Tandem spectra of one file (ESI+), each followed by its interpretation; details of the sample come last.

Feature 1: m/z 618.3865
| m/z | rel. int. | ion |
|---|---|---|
| 584.3530 | 44 |  |
| 583.3476 | 118 | C31H51O10+ |
| 415.2333 | 185 | C21H35O8+ |
| 414.2573 | 85 |  |
| 413.2538 | 364 | C22H37O7+ |
| 398.2259 | 63 |  |
| 397.2225 | 276 | C21H33O7+ |
| 245.1379 | 102 | C12H21O5+ |
| 228.1314 | 119 |  |
| 227.1280 | 999 | C12H19O4+ |
| 213.1117 | 71 | C11H17O4+ |
| 189.1122 | 442 | C9H17O4+ |
| 187.1329 | 130 | C10H19O3+ |
| 171.1015 | 109 | C9H15O3+ |
| 153.0912 | 89 | C9H13O2+ |
| 151.1119 | 73 | C10H15O+ |
| 143.1069 | 45 | C8H15O2+ |
| 135.0804 | 77 |  |
| 133.1012 | 119 | C10H13+ |
| 125.0962 | 519 |  |
| 123.1169 | 245 | C9H15+ |
| 121.1013 | 46 |  |
| 111.0805 | 60 | C7H11O+ |
| 109.1012 | 101 | C8H13+ |
| 107.0856 | 159 | C8H11+ |
| 97.1012 | 354 | C7H13+ |
| 95.0857 | 81 | C7H11+ |
| 93.0699 | 121 | C7H9+ |
| 85.0649 | 46 | C5H9O+ |
| 83.0857 | 167 | C6H11+ |
| 81.0701 | 181 | C6H9+ |
| 79.0544 | 58 | C6H7+ |
| 69.0702 | 42 | C5H9+ |
| 67.0546 | 118 | C5H7+ |
| 59.0496 | 57 | C3H7O+ |
| 55.0547 | 111 | C4H7+ |
Ion formula probably C31H56NO11+. Observed at 3.9 min.

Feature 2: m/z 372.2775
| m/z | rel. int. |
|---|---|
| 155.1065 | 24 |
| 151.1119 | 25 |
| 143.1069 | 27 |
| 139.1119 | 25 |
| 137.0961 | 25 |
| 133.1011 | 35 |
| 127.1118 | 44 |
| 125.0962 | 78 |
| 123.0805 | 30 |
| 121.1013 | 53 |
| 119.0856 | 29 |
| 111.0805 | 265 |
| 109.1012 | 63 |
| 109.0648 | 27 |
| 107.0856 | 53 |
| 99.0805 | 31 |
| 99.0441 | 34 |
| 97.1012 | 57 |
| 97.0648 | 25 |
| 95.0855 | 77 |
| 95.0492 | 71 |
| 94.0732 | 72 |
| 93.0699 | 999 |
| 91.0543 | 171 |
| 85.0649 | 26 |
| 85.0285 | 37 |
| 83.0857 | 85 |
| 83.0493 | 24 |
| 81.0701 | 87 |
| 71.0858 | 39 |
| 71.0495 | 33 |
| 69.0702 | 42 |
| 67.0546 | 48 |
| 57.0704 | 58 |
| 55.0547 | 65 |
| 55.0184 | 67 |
By mass alone: 109.1012 C8H13+, 107.0856 C8H11+, 97.1012 C7H13+, 95.0855 C7H11+, 93.0699 C7H9+, 91.0543 C7H7+, 83.0857 C6H11+, 81.0701 C6H9+, 57.0704 C4H9+, 55.0547 C4H7+, 55.0184 C3H3O+. No formula scored well. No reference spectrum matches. Observed at 3.9 min.

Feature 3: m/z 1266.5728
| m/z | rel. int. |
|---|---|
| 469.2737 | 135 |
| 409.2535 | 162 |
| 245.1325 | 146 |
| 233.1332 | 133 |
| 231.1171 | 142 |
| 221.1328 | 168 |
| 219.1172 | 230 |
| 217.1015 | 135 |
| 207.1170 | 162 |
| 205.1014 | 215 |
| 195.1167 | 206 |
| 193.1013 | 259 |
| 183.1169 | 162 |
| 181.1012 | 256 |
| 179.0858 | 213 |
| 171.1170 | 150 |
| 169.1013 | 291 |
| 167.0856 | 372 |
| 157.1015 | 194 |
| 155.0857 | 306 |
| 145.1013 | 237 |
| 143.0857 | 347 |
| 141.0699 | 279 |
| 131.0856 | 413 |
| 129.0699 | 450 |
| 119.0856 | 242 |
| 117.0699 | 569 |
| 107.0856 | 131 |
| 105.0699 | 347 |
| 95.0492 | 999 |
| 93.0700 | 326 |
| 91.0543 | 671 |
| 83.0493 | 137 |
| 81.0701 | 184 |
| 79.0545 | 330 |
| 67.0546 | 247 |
By mass alone: 171.1170 C13H15+, 169.1013 C13H13+, 157.1015 C12H13+, 155.0857 C12H11+, 145.1013 C11H13+, 143.0857 C11H11+, 141.0699 C11H9+, 131.0856 C10H11+, 129.0699 C10H9+, 119.0856 C9H11+, 117.0699 C9H9+, 107.0856 C8H11+, 105.0699 C8H9+, 93.0700 C7H9+, 91.0543 C7H7+, 81.0701 C6H9+, 79.0545 C6H7+, 67.0546 C5H7+. No formula scored well. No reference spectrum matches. Observed at 3.9 min.

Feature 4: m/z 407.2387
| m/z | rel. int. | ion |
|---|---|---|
| 407.2404 | 999 | precursor |
| 291.1952 | 152 | C18H27O3+ |
| 249.1461 | 727 | C13H22NaO3+ |
| 195.1227 | 100 | C8H19O5+ |
| 181.1226 | 117 | C11H17O2+ |
| 163.1118 | 160 | C11H15O+ |
| 155.1066 | 111 | C9H15O2+ |
| 153.0914 | 104 | C9H13O2+ |
| 149.0963 | 122 |  |
| 147.1168 | 105 | C11H15+ |
| 145.1011 | 102 | C11H13+ |
| 137.0960 | 104 | C9H13O+ |
| 135.0807 | 124 |  |
| 133.1011 | 133 | C10H13+ |
| 127.1116 | 106 | C8H15O+ |
| 125.0963 | 178 |  |
| 125.0598 | 101 | C7H9O2+ |
| 123.0808 | 142 |  |
| 121.1012 | 134 |  |
| 119.0854 | 127 | C9H11+ |
| 109.1013 | 189 | C8H13+ |
| 109.0649 | 159 | C7H9O+ |
| 107.0856 | 195 | C8H11+ |
| 105.0699 | 105 | C8H9+ |
| 99.0805 | 211 | C6H11O+ |
| 99.0442 | 165 | C5H7O2+ |
| 97.1014 | 105 | C7H13+ |
| 97.0649 | 133 | C6H9O+ |
| 95.0855 | 278 | C7H11+ |
| 95.0491 | 125 | C6H7O+ |
| 93.0700 | 184 | C7H9+ |
| 85.0649 | 130 | C5H9O+ |
| 83.0493 | 108 | C5H7O+ |
| 81.0701 | 182 | C6H9+ |
| 71.0859 | 185 | C5H11+ |
| 71.0496 | 118 | C4H7O+ |
Ion formula probably C21H36NaO6+. Another ion of the same compound would help confirm this. Observed at 3.9 min.

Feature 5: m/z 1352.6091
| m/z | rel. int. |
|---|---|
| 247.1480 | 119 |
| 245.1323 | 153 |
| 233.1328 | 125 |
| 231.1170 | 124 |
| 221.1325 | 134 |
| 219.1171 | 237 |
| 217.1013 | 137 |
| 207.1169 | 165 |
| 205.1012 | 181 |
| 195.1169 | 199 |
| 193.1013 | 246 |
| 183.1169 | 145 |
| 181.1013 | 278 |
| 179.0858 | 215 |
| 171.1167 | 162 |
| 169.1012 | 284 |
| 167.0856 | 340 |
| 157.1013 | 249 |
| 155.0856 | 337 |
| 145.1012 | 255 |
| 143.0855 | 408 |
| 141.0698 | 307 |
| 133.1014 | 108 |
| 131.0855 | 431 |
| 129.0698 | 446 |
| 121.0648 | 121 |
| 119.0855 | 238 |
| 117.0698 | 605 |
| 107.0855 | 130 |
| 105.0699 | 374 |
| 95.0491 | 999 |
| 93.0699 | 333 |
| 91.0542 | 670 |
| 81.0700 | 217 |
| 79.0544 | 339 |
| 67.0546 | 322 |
By mass alone: 171.1167 C13H15+, 169.1012 C13H13+, 157.1013 C12H13+, 155.0856 C12H11+, 145.1012 C11H13+, 143.0855 C11H11+, 141.0698 C11H9+, 133.1014 C10H13+, 131.0855 C10H11+, 129.0698 C10H9+, 119.0855 C9H11+, 117.0698 C9H9+, 107.0855 C8H11+, 105.0699 C8H9+, 93.0699 C7H9+, 91.0542 C7H7+, 81.0700 C6H9+, 79.0544 C6H7+, 67.0546 C5H7+. No formula scored well. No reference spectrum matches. Observed at 4.0 min.

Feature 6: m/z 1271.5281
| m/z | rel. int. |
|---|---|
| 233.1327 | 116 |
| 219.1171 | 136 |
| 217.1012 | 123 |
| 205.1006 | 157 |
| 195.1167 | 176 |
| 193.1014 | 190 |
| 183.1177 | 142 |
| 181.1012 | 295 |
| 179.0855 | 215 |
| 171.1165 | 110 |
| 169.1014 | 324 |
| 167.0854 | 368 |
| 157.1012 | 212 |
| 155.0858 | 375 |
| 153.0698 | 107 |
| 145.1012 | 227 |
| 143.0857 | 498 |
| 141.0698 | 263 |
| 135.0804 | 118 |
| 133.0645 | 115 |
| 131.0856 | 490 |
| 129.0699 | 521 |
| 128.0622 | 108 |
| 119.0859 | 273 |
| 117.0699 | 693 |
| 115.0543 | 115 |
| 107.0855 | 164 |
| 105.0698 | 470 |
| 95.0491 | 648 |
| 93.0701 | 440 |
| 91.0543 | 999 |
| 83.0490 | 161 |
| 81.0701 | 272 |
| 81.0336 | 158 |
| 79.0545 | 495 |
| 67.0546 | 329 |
By mass alone: 171.1165 C13H15+, 169.1014 C13H13+, 157.1012 C12H13+, 155.0858 C12H11+, 145.1012 C11H13+, 143.0857 C11H11+, 141.0698 C11H9+, 131.0856 C10H11+, 129.0699 C10H9+, 119.0859 C9H11+, 117.0699 C9H9+, 115.0543 C9H7+, 107.0855 C8H11+, 105.0698 C8H9+, 93.0701 C7H9+, 91.0543 C7H7+, 81.0701 C6H9+, 79.0545 C6H7+, 67.0546 C5H7+. No formula scored well. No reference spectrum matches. Observed at 3.9 min.

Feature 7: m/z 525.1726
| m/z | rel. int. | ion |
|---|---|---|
| 525.1702 | 999 | precursor |
| 221.1538 | 114 | C14H21O2+ |
| 193.1587 | 127 | C13H21O+ |
| 165.1276 | 131 | C11H17O+ |
| 165.0915 | 113 | C10H13O2+ |
| 163.1119 | 126 | C11H15O+ |
| 155.1068 | 222 | C9H15O2+ |
| 153.0911 | 140 | C9H13O2+ |
| 151.1117 | 118 | C10H15O+ |
| 149.0963 | 138 |  |
| 147.1170 | 132 | C11H15+ |
| 145.1013 | 100 | C11H13+ |
| 143.1067 | 137 | C8H15O2+ |
| 141.0912 | 112 | C8H13O2+ |
| 137.0963 | 97 | C9H13O+ |
| 135.1168 | 113 | C10H15+ |
| 133.1014 | 149 | C10H13+ |
| 127.1118 | 296 | C8H15O+ |
| 127.0754 | 99 | C7H11O2+ |
| 125.0962 | 281 |  |
| 123.0805 | 131 |  |
| 121.1013 | 144 |  |
| 119.0858 | 135 | C9H11+ |
| 111.0806 | 121 | C7H11O+ |
| 109.1012 | 213 | C8H13+ |
| 109.0649 | 148 | C7H9O+ |
| 107.0856 | 255 | C8H11+ |
| 105.0698 | 111 | C8H9+ |
| 99.0805 | 103 | C6H11O+ |
| 99.0441 | 201 | C5H7O2+ |
| 97.1013 | 94 | C7H13+ |
| 95.0855 | 191 | C7H11+ |
| 95.0492 | 111 | C6H7O+ |
| 93.0699 | 156 | C7H9+ |
| 81.0701 | 173 | C6H9+ |
| 71.0495 | 182 | C4H7O+ |
Likely formula C26H30O10 ([M+Na]+, ion C26H30NaO10+). Another ion of the same compound would help confirm this. Observed at 3.9 min.

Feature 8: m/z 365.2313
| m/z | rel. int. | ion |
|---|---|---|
| 365.2303 | 747 | precursor |
| 267.1589 | 375 | C15H23O4+ |
| 250.1498 | 115 |  |
| 249.1465 | 999 |  |
| 231.1384 | 67 | C15H19O2+ |
| 210.1209 | 63 |  |
| 209.1174 | 248 | C12H17O3+ |
| 207.1017 | 135 | C12H15O3+ |
| 193.1223 | 58 | C12H17O2+ |
| 187.1118 | 68 | C13H15O+ |
| 167.1069 | 74 | C10H15O2+ |
| 165.0911 | 66 | C10H13O2+ |
| 163.0738 | 87 |  |
| 155.1069 | 51 | C9H15O2+ |
| 151.1118 | 63 | C10H15O+ |
| 149.0963 | 55 |  |
| 143.1068 | 49 | C8H15O2+ |
| 135.1167 | 51 | C10H15+ |
| 135.0805 | 159 |  |
| 133.1013 | 63 | C10H13+ |
| 125.0962 | 94 |  |
| 123.0805 | 76 |  |
| 121.1012 | 85 |  |
| 119.0856 | 70 | C9H11+ |
| 111.0804 | 57 | C7H11O+ |
| 109.1013 | 88 | C8H13+ |
| 109.0647 | 57 | C7H9O+ |
| 107.0856 | 89 | C8H11+ |
| 99.0804 | 112 | C6H11O+ |
| 99.0441 | 74 | C5H7O2+ |
| 97.0649 | 60 | C6H9O+ |
| 95.0855 | 118 | C7H11+ |
| 93.0700 | 89 | C7H9+ |
| 85.0649 | 50 | C5H9O+ |
| 81.0701 | 87 | C6H9+ |
| 71.0859 | 93 | C5H11+ |
Ion formula probably C21H33O5+. This scan alone may not settle the call. Observed at 3.9 min.

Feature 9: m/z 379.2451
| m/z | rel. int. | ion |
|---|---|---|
| 379.2460 | 999 | precursor |
| 361.2377 | 191 | C22H33O4+ |
| 209.1174 | 610 | C12H17O3+ |
| 189.1273 | 207 | C13H17O+ |
| 175.0157 | 772 |  |
| 173.1325 | 184 | C13H17+ |
| 163.1118 | 206 | C11H15O+ |
| 151.1118 | 228 | C10H15O+ |
| 149.1327 | 344 | C11H17+ |
| 149.0964 | 233 |  |
| 147.1169 | 320 | C11H15+ |
| 145.1013 | 195 | C11H13+ |
| 139.1118 | 180 | C9H15O+ |
| 135.1169 | 284 | C10H15+ |
| 135.0804 | 199 |  |
| 133.1013 | 355 | C10H13+ |
| 127.1118 | 253 | C8H15O+ |
| 125.0962 | 620 |  |
| 123.0805 | 363 |  |
| 121.1013 | 595 |  |
| 119.0856 | 303 | C9H11+ |
| 111.0806 | 240 | C7H11O+ |
| 109.1013 | 496 | C8H13+ |
| 109.0649 | 237 | C7H9O+ |
| 107.0856 | 515 | C8H11+ |
| 99.0805 | 305 | C6H11O+ |
| 99.0441 | 390 | C5H7O2+ |
| 97.0647 | 229 | C6H9O+ |
| 95.0856 | 656 | C7H11+ |
| 93.0700 | 376 | C7H9+ |
| 85.0649 | 366 | C5H9O+ |
| 81.0701 | 384 | C6H9+ |
| 71.0859 | 251 | C5H11+ |
| 71.0495 | 268 | C4H7O+ |
| 69.0703 | 328 | C5H9+ |
| 57.0704 | 180 | C4H9+ |
Ion formula probably C22H35O5+. This scan alone may not settle the call. Observed at 3.9 min.

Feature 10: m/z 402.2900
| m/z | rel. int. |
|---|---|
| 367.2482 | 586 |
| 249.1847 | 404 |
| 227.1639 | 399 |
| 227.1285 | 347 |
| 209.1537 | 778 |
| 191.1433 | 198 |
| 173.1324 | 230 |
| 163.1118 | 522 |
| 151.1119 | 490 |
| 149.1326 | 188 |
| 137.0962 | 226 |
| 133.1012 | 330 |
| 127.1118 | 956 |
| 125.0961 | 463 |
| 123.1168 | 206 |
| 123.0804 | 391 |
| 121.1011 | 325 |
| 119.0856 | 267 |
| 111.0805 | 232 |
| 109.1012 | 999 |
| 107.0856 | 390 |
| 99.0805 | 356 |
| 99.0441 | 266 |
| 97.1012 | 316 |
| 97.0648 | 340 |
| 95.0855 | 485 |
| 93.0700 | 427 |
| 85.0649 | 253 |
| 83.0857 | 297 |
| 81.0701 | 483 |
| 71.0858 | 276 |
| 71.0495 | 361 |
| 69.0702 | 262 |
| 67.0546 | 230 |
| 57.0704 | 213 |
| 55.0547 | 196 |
By mass alone: 173.1324 C13H17+, 149.1326 C11H17+, 133.1012 C10H13+, 123.1168 C9H15+, 119.0856 C9H11+, 109.1012 C8H13+, 107.0856 C8H11+, 97.1012 C7H13+, 95.0855 C7H11+, 93.0700 C7H9+, 83.0857 C6H11+, 81.0701 C6H9+, 71.0858 C5H11+, 71.0495 C4H7O+, 69.0702 C5H9+, 67.0546 C5H7+, 57.0704 C4H9+, 55.0547 C4H7+. No formula scored well. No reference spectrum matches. Observed at 3.9 min.

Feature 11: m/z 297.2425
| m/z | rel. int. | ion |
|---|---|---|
| 279.2305 | 542 | C18H31O2+ |
| 279.1944 | 182 |  |
| 279.1581 | 819 |  |
| 261.2206 | 234 | C18H29O+ |
| 237.2210 | 221 | C16H29O+ |
| 219.2109 | 310 | C16H27+ |
| 167.1065 | 171 | C10H15O2+ |
| 163.1481 | 173 | C12H19+ |
| 149.1326 | 294 | C11H17+ |
| 139.1116 | 201 | C9H15O+ |
| 137.1324 | 192 | C10H17+ |
| 135.1168 | 440 | C10H15+ |
| 133.1013 | 170 | C10H13+ |
| 127.1118 | 275 | C8H15O+ |
| 125.0961 | 284 |  |
| 123.1168 | 338 | C9H15+ |
| 121.1011 | 561 |  |
| 119.0855 | 184 | C9H11+ |
| 111.0805 | 255 | C7H11O+ |
| 109.1012 | 999 | C8H13+ |
| 107.0855 | 438 | C8H11+ |
| 99.0804 | 339 | C6H11O+ |
| 97.1012 | 349 | C7H13+ |
| 97.0649 | 213 | C6H9O+ |
| 95.0855 | 907 | C7H11+ |
| 93.0699 | 465 | C7H9+ |
| 85.1012 | 258 | C6H13+ |
| 85.0649 | 199 | C5H9O+ |
| 83.0856 | 419 | C6H11+ |
| 81.0700 | 974 | C6H9+ |
| 79.0543 | 223 | C6H7+ |
| 71.0858 | 565 | C5H11+ |
| 69.0702 | 528 | C5H9+ |
| 67.0546 | 583 | C5H7+ |
| 57.0703 | 710 | C4H9+ |
| 55.0547 | 204 | C4H7+ |
A weak lead: FA 18:1;O2, C18H34O4, [M+H-H2O]+. Observed at 4.0 min.

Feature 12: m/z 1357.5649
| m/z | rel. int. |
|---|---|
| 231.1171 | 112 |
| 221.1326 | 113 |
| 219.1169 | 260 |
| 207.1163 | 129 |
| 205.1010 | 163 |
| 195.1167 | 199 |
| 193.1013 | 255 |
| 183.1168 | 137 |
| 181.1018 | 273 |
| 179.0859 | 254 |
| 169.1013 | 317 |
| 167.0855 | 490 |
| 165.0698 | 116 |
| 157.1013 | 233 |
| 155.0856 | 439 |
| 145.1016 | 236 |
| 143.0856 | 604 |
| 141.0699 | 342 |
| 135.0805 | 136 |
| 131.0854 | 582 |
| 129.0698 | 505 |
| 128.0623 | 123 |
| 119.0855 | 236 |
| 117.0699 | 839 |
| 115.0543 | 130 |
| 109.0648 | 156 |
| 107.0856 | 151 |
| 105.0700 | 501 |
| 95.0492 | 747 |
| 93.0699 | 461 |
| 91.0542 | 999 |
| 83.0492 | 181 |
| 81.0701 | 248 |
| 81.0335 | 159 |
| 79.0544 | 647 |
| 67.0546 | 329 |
By mass alone: 169.1013 C13H13+, 157.1013 C12H13+, 155.0856 C12H11+, 145.1016 C11H13+, 143.0856 C11H11+, 141.0699 C11H9+, 131.0854 C10H11+, 129.0698 C10H9+, 119.0855 C9H11+, 117.0699 C9H9+, 115.0543 C9H7+, 107.0856 C8H11+, 105.0700 C8H9+, 93.0699 C7H9+, 91.0542 C7H7+, 81.0701 C6H9+, 79.0544 C6H7+, 67.0546 C5H7+. No formula scored well. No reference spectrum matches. Observed at 4.0 min.

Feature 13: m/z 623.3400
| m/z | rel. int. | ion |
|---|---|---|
| 623.3375 | 999 | precursor |
| 447.3488 | 227 | C28H47O4+ |
| 435.2364 | 209 |  |
| 227.1273 | 432 | C12H19O4+ |
| 209.1156 | 331 | C10H18NaO3+ |
| 189.1121 | 377 | C9H17O4+ |
| 165.0911 | 252 | C10H13O2+ |
| 163.1123 | 216 | C11H15O+ |
| 153.0916 | 240 | C9H13O2+ |
| 151.1122 | 251 | C10H15O+ |
| 149.0958 | 339 |  |
| 147.1168 | 225 | C11H15+ |
| 145.1013 | 278 | C11H13+ |
| 135.0805 | 254 |  |
| 133.1013 | 319 | C10H13+ |
| 125.0962 | 847 |  |
| 123.1169 | 230 | C9H15+ |
| 123.0804 | 377 |  |
| 121.1012 | 250 |  |
| 119.0856 | 343 | C9H11+ |
| 111.0803 | 276 | C7H11O+ |
| 109.1012 | 365 | C8H13+ |
| 109.0648 | 297 | C7H9O+ |
| 107.0855 | 504 | C8H11+ |
| 105.0698 | 244 | C8H9+ |
| 99.0441 | 298 | C5H7O2+ |
| 97.1013 | 313 | C7H13+ |
| 97.0649 | 213 | C6H9O+ |
| 95.0855 | 417 | C7H11+ |
| 95.0491 | 265 | C6H7O+ |
| 93.0699 | 389 | C7H9+ |
| 85.0648 | 216 | C5H9O+ |
| 83.0856 | 300 | C6H11+ |
| 81.0700 | 453 | C6H9+ |
| 71.0494 | 229 | C4H7O+ |
| 67.0544 | 236 | C5H7+ |
Likely formula C31H52O11 ([M+Na]+, ion C31H52NaO11+). This scan alone may not settle the call. Observed at 3.9 min.

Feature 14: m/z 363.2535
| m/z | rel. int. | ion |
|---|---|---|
| 363.2518 | 296 | precursor |
| 327.2545 | 167 |  |
| 210.1212 | 120 |  |
| 209.1174 | 999 | C12H17O3+ |
| 191.1067 | 94 | C12H15O2+ |
| 175.1483 | 88 | C13H19+ |
| 163.1114 | 100 | C11H15O+ |
| 151.1112 | 97 | C10H15O+ |
| 149.1326 | 135 | C11H17+ |
| 149.0962 | 103 |  |
| 149.0600 | 162 | C9H9O2+ |
| 147.1171 | 100 | C11H15+ |
| 145.1013 | 97 | C11H13+ |
| 135.1169 | 141 | C10H15+ |
| 133.1014 | 162 | C10H13+ |
| 127.1119 | 195 | C8H15O+ |
| 125.0961 | 145 |  |
| 125.0597 | 189 | C7H9O2+ |
| 123.1168 | 118 | C9H15+ |
| 123.0805 | 133 |  |
| 121.1013 | 235 |  |
| 119.0858 | 122 | C9H11+ |
| 111.0804 | 97 | C7H11O+ |
| 109.1013 | 254 | C8H13+ |
| 109.0648 | 104 | C7H9O+ |
| 107.0856 | 213 | C8H11+ |
| 99.0805 | 130 | C6H11O+ |
| 99.0442 | 144 | C5H7O2+ |
| 97.0649 | 100 | C6H9O+ |
| 95.0856 | 286 | C7H11+ |
| 93.0700 | 219 | C7H9+ |
| 85.0650 | 105 | C5H9O+ |
| 81.0700 | 219 | C6H9+ |
| 71.0859 | 104 | C5H11+ |
| 69.0702 | 190 | C5H9+ |
| 57.0704 | 147 | C4H9+ |
Likely formula C22H34O4 ([M+H]+, ion C22H35O4+). Observed at 3.9 min.

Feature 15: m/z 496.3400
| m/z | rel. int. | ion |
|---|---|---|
| 223.1331 | 58 | C13H19O3+ |
| 184.0733 | 999 | C5H15NO4P+ |
| 183.1016 | 97 | C10H15O3+ |
| 165.0912 | 102 | C10H13O2+ |
| 163.1116 | 56 | C11H15O+ |
| 155.1068 | 78 | C9H15O2+ |
| 153.0909 | 65 | C9H13O2+ |
| 151.1119 | 62 | C10H15O+ |
| 149.0963 | 68 |  |
| 147.1167 | 59 | C11H15+ |
| 145.1011 | 59 | C11H13+ |
| 137.0962 | 60 | C9H13O+ |
| 135.0804 | 70 |  |
| 133.1011 | 77 | C10H13+ |
| 127.1118 | 114 | C8H15O+ |
| 125.0961 | 102 |  |
| 123.0805 | 87 |  |
| 121.1012 | 82 |  |
| 119.0857 | 68 | C9H11+ |
| 111.0803 | 74 | C7H11O+ |
| 109.1012 | 95 | C8H13+ |
| 109.0649 | 68 | C7H9O+ |
| 107.0855 | 121 | C8H11+ |
| 99.0804 | 63 | C6H11O+ |
| 99.0440 | 155 | C5H7O2+ |
| 95.0855 | 121 | C7H11+ |
| 95.0490 | 58 | C6H7O+ |
| 93.0699 | 200 | C7H9+ |
| 86.0965 | 102 | C5H12N+ |
| 85.0649 | 54 | C5H9O+ |
| 83.0857 | 63 | C6H11+ |
| 83.0493 | 58 | C5H7O+ |
| 81.0700 | 103 | C6H9+ |
| 71.0858 | 56 | C5H11+ |
| 71.0494 | 69 | C4H7O+ |
| 69.0702 | 53 | C5H9+ |
The ion is C24H51NO7P+. Likely class: Glycerophospholipids. This scan alone may not settle the call. Observed at 4.0 min.

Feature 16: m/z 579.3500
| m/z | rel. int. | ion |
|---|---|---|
| 579.3533 | 999 | precursor |
| 335.2214 | 240 |  |
| 245.1375 | 227 |  |
| 227.1274 | 538 | C12H19O4+ |
| 189.1120 | 399 | C9H17O4+ |
| 163.1119 | 223 | C11H15O+ |
| 159.1168 | 190 | C12H15+ |
| 149.0957 | 194 |  |
| 147.1168 | 205 | C11H15+ |
| 145.1012 | 203 | C11H13+ |
| 139.1120 | 193 | C9H15O+ |
| 135.1165 | 192 | C10H15+ |
| 133.1010 | 248 | C10H13+ |
| 125.0962 | 811 |  |
| 123.0805 | 317 |  |
| 121.1011 | 296 |  |
| 119.0859 | 214 | C9H11+ |
| 111.0806 | 309 | C7H11O+ |
| 109.1013 | 445 | C8H13+ |
| 109.0648 | 224 | C7H9O+ |
| 107.0856 | 534 | C8H11+ |
| 105.0702 | 190 | C8H9+ |
| 99.0806 | 195 | C6H11O+ |
| 99.0441 | 308 | C5H7O2+ |
| 97.1013 | 347 | C7H13+ |
| 95.0856 | 539 | C7H11+ |
| 95.0489 | 211 | C6H7O+ |
| 93.0700 | 352 | C7H9+ |
| 89.0598 | 202 | C4H9O2+ |
| 85.0648 | 205 | C5H9O+ |
| 83.0856 | 288 | C6H11+ |
| 83.0493 | 191 | C5H7O+ |
| 81.0701 | 443 | C6H9+ |
| 71.0493 | 192 | C4H7O+ |
| 67.0546 | 296 | C5H7+ |
| 55.0548 | 210 | C4H7+ |
Ion formula probably C30H52NaO9+. Another ion of the same compound would help confirm this. Observed at 3.9 min.

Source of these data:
Species: Homo sapiens
MS platform: Q Exactive
Study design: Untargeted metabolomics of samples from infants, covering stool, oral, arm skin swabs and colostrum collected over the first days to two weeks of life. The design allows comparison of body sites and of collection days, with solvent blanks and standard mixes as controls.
Sample: extract: ethanol-water (9:1); method: C18 reverse phase, positive ESI, Q Exactive; material: oral cavity swab; time: day 5
